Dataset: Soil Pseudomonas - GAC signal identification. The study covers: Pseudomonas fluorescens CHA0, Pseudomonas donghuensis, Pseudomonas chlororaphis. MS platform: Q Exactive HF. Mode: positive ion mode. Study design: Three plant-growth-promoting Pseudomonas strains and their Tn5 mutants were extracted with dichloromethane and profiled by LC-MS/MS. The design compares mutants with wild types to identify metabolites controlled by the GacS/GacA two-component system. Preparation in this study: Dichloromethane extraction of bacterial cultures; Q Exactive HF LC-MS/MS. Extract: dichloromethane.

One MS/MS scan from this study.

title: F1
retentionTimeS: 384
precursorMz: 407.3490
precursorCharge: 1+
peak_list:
  - [57.0700, 4, "C4H9+"]
  - [83.0108, 18, "C2H4NaO2+"]
  - [347.3272, 5]
  - [407.3492, 100, "C24H48NaO3+ (precursor)"]
Interpretation: Tentative composition C24H48NaO3+.
